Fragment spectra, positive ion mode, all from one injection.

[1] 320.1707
98.0587 (0.06) (C5H8NO+)
107.0481 (0.05) (C7H7O+)
136.0744 (0.09) (C8H10NO+ loss of C7H12N4O2)
146.0578 (0.03)
155.0806 (0.07) (C7H11N2O2+ loss of C8H11N3O)
175.1180 (0.03)
188.1058 (0.04) (C12H14NO+ loss of C3H8N4O2)
216.1006 (0.12) (C13H14NO2+ loss of C2H8N4O)
231.1223 (0.04) (C12H15N4O+ loss of C3H7NO2)
233.1271 (0.41) (C13H17N2O2+ loss of C2H5N3O)
234.1299 (0.06)
260.1391 (0.04)
261.1220 (1.00) (C14H17N2O3+ loss of CH5N3)
262.1262 (0.17)
275.1426 (0.03)
303.1457 (0.05)
320.1706 (0.19) (precursor)
Assignment: [M+H]+ of C15H21N5O3; a weak lead is N=C(N)NCCCC1NC(=O)C(Cc2ccc(O)cc2)NC1=O or something close to it. Retention time: 104 s.
Possible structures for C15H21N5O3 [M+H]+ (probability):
  N=C(N)NCCCC1NC(=O)C(Cc2ccc(O)cc2)NC1=O 0.67
  something else 0.33

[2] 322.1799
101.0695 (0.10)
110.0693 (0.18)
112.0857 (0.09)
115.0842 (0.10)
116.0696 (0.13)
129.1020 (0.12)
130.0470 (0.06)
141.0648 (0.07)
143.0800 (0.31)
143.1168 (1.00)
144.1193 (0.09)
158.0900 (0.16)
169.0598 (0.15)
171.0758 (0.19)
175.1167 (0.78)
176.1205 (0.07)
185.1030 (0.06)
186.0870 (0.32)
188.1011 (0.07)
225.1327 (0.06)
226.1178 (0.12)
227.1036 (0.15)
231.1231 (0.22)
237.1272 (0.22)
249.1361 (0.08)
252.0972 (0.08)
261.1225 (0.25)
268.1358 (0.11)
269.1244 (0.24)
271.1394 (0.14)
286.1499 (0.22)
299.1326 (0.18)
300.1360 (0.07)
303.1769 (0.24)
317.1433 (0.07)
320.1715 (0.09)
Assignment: By mass alone: 143.0800 C6H11N2O2+, 129.1020 C6H13N2O+, 116.0696 C5H10NO2+, 112.0857 C5H10N3+, 101.0695 C4H9N2O+. Retention time: 112 s.

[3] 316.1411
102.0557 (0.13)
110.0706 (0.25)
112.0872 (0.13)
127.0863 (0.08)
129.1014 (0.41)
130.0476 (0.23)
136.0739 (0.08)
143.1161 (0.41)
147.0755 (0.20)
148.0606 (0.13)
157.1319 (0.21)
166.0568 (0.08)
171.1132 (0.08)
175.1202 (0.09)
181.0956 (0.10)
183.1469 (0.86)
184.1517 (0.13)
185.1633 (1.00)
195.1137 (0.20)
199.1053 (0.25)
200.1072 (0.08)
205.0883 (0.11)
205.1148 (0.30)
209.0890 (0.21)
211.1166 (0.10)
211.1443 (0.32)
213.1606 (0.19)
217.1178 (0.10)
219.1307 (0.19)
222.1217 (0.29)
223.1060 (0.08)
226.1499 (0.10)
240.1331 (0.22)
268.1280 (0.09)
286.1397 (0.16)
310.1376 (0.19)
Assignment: By mass alone: 127.0863 C6H11N2O+. Candidate ion formulas, none certain: C13H23N3O4P+ 0.10. Retention time: 112 s.

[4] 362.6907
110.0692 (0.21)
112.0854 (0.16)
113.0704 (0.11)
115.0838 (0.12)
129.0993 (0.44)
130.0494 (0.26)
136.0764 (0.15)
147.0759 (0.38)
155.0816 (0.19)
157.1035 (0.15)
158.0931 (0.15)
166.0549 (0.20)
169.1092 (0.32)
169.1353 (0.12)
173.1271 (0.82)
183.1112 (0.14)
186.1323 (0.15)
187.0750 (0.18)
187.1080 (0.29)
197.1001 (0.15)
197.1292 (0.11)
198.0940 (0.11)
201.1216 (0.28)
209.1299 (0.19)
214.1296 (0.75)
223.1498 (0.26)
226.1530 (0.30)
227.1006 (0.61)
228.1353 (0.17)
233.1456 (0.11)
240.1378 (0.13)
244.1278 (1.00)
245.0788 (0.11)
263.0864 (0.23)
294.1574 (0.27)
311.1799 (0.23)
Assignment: By mass alone: 130.0494 C5H8NO3+, 113.0704 C5H9N2O+, 112.0854 C5H10N3+. Retention time: 94 s.

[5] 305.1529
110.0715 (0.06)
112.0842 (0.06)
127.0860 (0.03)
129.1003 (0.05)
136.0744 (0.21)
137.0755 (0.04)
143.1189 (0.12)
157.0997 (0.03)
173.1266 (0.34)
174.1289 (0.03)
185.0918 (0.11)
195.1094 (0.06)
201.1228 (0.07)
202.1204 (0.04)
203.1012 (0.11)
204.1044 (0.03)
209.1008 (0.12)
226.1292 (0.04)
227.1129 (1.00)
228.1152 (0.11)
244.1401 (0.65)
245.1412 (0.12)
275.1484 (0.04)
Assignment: Candidate ion formulas, none certain: C13H25N2O4S+ 0.14. Retention time: 110 s.

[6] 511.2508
127.0853 (1.00) (C6H11N2O+)
128.0878 (0.06)
129.1011 (0.03)
143.0797 (0.06) (C6H11N2O2+)
155.0804 (0.88) (C7H11N2O2+)
156.0830 (0.08)
167.0805 (0.03)
171.0750 (0.09) (C7H11N2O3+)
187.1062 (0.93) (C8H15N2O3+)
188.1099 (0.08)
211.1057 (0.05) (C10H15N2O3+)
228.0972 (0.10)
240.1340 (0.04)
244.1277 (0.26) (C10H18N3O4+)
250.1197 (0.16) (C17H16NO+)
268.1278 (0.26) (C12H18N3O4+)
269.1288 (0.04)
297.1562 (0.06)
325.1490 (0.25) (C14H21N4O5+ loss of C8H14N2O3)
326.1549 (0.06)
357.1754 (0.51)
358.1804 (0.09)
422.2038 (0.04)
454.2291 (0.30)
455.2284 (0.06)
493.2405 (0.04)
511.2503 (0.34) (precursor)
Assignment: [M+H]+ of C22H34N6O8; a weak lead is CC(NC(=O)C1CCCN1C(=O)CNC(=O)C1CC(O)CN1C(=O)C1CCCN1C(=O)CN)C(=O)O or something close to it. Retention time: 105 s.
Possible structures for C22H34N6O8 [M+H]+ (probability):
  CC(NC(=O)C1CCCN1C(=O)CNC(=O)C1CC(O)CN1C(=O)C1CCCN1C(=O)CN)C(=O)O 0.57
  something else 0.43

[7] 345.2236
101.0696 (0.04)
110.0700 (0.04) (C5H8N3+)
115.0874 (0.06)
118.0840 (0.08)
127.0857 (0.16) (C6H11N2O+)
129.0999 (0.22)
130.0484 (0.20) (C5H8NO3+)
130.0973 (0.06) (C5H12N3O+)
131.0804 (0.05) (C5H11N2O2+)
141.0999 (0.05)
143.1165 (0.25) (C7H15N2O+)
147.0757 (0.48) (C5H11N2O3+ loss of C9H18N4O)
148.0797 (0.05)
155.0817 (0.12)
158.0892 (0.08)
159.0750 (0.05) (C6H11N2O3+ loss of C8H18N4O)
169.1313 (0.05) (C9H17N2O+ loss of C5H12N4O3)
173.0898 (0.05) (C7H13N2O3+ loss of C7H16N4O)
173.1282 (0.05) (C8H17N2O2+ loss of C6H12N4O2)
175.1170 (0.23) (C6H15N4O2+ loss of C8H14N2O2)
187.1064 (0.54) (C8H15N2O3+ loss of C6H14N4O)
188.1124 (0.05)
189.0872 (0.12) (C8H9N6+ loss of C6H20O4)
197.1288 (0.04)
199.0744 (0.03)
199.1059 (0.05) (C9H15N2O3+ loss of C5H14N4O)
208.0963 (0.04)
211.0718 (0.10)
216.0977 (0.10) (C11H12N4O+•)
217.0824 (0.11)
227.1005 (0.16) (C10H15N2O4+ loss of C4H14N4)
234.1072 (0.07)
244.1286 (1.00) (C10H18N3O4+ loss of C4H11N3)
245.1305 (0.13)
343.1710 (0.03)
345.2241 (0.14) (precursor)
Assignment: Ion formula probably C14H29N6O4+. Retention time: 75 s.

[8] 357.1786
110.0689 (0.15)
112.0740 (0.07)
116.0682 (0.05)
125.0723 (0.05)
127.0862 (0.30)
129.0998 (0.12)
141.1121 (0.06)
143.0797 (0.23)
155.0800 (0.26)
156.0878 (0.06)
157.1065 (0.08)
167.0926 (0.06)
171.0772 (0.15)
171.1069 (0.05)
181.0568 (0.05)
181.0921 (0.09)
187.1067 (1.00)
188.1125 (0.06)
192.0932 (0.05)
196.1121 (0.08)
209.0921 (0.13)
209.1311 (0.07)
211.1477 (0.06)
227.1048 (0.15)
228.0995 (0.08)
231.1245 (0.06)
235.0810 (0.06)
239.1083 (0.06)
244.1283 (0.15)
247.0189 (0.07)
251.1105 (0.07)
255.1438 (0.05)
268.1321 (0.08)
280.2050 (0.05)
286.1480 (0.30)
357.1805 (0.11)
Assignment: By mass alone: 157.1065 C6H13N4O+, 143.0797 C6H11N2O2+, 141.1121 C6H13N4+, 127.0862 C6H11N2O+. Retention time: 92 s.

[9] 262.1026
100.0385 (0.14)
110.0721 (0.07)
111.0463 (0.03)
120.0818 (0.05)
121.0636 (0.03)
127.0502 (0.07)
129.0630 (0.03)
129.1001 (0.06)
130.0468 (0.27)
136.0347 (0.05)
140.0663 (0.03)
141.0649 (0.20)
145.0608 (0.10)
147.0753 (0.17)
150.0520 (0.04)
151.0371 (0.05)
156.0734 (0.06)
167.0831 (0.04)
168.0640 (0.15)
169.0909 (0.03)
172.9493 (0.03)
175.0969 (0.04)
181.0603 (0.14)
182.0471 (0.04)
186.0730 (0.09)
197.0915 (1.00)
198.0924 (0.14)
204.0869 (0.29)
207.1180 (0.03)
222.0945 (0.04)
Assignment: C9H16N3O6+; most likely C9H15N3O6 as [M+H]+. No structure assigned. Retention time: 90 s.

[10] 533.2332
127.0865 (0.02)
155.0815 (0.04)
171.0763 (0.02) (C10H12NaO+)
187.1089 (0.02)
217.0824 (0.02)
308.1209 (0.02)
319.1370 (0.05)
347.1325 (0.02)
365.1405 (0.08)
379.1601 (0.03)
444.1849 (0.02) (C21H26N5O6+ loss of CH8NNaO2)
461.2147 (0.02)
462.1947 (0.51)
463.1992 (0.11)
476.2126 (0.02) (C22H30N5O7+ loss of H4NNaO)
489.2362 (0.02)
533.2321 (1.00) (precursor)
Assignment: [M+Na]+ of C22H34N6O8; probably CC(NC(=O)C1CCCN1C(=O)CNC(=O)C1CC(O)CN1C(=O)C1CCCN1C(=O)CN)C(=O)O or a near isomer. Retention time: 111 s.
Possible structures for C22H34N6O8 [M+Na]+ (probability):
  CC(NC(=O)C1CCCN1C(=O)CNC(=O)C1CC(O)CN1C(=O)C1CCCN1C(=O)CN)C(=O)O 0.73
  something else 0.27

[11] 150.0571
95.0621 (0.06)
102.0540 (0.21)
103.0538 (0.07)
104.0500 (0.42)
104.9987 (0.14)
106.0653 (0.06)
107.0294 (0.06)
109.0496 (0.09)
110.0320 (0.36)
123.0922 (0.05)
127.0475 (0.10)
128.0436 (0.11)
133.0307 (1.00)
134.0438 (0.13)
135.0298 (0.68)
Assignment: Likely Methionine, CSCCC(N)C(=O)O (C5H11NO2S, [M+H]+). Retention time: 76 s.

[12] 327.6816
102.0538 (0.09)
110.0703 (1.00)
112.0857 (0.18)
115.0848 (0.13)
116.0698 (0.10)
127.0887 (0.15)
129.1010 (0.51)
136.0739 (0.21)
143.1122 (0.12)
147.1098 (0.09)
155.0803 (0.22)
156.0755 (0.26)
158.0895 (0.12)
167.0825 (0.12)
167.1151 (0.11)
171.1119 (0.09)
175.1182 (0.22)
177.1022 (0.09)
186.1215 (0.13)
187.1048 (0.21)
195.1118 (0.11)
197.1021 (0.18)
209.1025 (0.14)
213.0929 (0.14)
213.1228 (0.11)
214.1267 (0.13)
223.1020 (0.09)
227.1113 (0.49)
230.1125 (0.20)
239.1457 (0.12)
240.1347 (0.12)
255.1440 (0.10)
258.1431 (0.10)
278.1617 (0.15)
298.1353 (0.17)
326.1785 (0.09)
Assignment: By mass alone: 116.0698 C5H10NO2+, 115.0848 C5H11N2O+, 112.0857 C5H10N3+, 102.0538 C4H8NO2+. Retention time: 97 s.

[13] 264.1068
98.0599 (0.11) (C5H8NO+ loss of C5H10O6)
99.0634 (0.07)
100.0393 (0.20) (C4H6NO2+ loss of C6H12O5)
110.0688 (0.08)
111.0706 (0.06)
120.0785 (0.07)
122.0578 (0.06)
123.0574 (0.06)
126.0537 (0.11) (C6H8NO2+ loss of C4H10O5)
129.0970 (0.07)
130.0466 (0.33)
132.1024 (0.09)
135.0898 (0.05)
136.0352 (0.27)
137.0458 (0.06)
139.0485 (0.09)
141.0615 (0.06)
142.0622 (0.09)
148.0603 (0.14) (C5H10NO4+ loss of C5H8O3)
164.0334 (0.06) (C8H6NO3+ loss of C2H12O4)
168.0649 (0.68) (C8H10NO3+ loss of C2H8O4)
169.0578 (0.06)
171.0735 (0.07)
182.0855 (0.06)
185.0558 (0.25)
186.0728 (0.25)
197.0937 (0.07)
198.0939 (0.12)
199.1059 (0.08)
204.0842 (1.00) (C8H14NO5+ loss of C2H4O2)
205.0876 (0.27)
210.0701 (0.08)
222.0942 (0.23) (C8H16NO6+ loss of C2H2O)
235.1110 (0.06)
243.0211 (0.06)
246.0943 (0.12) (C10H16NO6+ loss of H2O)
Assignment: C10H18NO7+; most likely C10H17NO7 as [M+H]+. No structure assigned. Retention time: 85 s.

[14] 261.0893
110.0699 (0.16)
120.0762 (0.04)
129.1048 (0.03)
130.0502 (0.08)
130.0891 (0.04)
141.0643 (0.18) (C6H9N2O2+ loss of C4H8O2S)
145.0616 (0.03)
169.0559 (0.04)
169.0957 (0.05) (C8H13N2O2+ loss of C2H4O2S)
186.0695 (0.04)
197.0913 (1.00) (C9H13N2O3+ loss of CH4OS)
198.0950 (0.11)
204.0863 (0.09)
Assignment: C10H17N2O4S+; most likely C10H16N2O4S as [M+H]+. No structure assigned. A better scan would help confirm this. Retention time: 89 s.

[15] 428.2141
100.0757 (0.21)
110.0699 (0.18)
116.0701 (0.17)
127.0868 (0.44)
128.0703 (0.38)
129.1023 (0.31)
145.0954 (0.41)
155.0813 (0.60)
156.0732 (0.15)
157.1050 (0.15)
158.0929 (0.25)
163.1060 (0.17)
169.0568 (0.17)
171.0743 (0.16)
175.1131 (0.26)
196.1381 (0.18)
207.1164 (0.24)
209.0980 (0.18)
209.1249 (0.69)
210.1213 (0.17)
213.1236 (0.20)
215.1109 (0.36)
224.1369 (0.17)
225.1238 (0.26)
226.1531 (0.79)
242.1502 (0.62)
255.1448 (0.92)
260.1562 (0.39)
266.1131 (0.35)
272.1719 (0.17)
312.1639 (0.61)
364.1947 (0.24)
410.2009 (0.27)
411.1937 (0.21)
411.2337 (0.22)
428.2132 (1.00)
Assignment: Precursor loses H2O to 410.2009, CH2O2 + H2O to 364.1947. By mass alone: 163.1060 C6H15N2O3+, 145.0954 C6H13N2O2+, 128.0703 C6H10NO2+, 116.0701 C5H10NO2+, 110.0699 C5H8N3+, 100.0757 C5H10NO+. Possible markers: 110.0699 (histidine immonium). Retention time: 94 s.

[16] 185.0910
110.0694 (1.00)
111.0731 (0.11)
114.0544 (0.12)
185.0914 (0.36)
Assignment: Ion formula probably C8H13N2O3+. A better scan would help confirm this. Retention time: 106 s.

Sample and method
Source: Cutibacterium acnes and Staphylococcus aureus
Acquired on: maXis
Sample: material: culture supernatant XAD16 extract; treatment: coculture; medium: BHI liquid medium; setting: anaerobic culture; method: C18 reversed phase, ESI positive, maXis Q-TOF; strain: KPA171202 and JE2
Data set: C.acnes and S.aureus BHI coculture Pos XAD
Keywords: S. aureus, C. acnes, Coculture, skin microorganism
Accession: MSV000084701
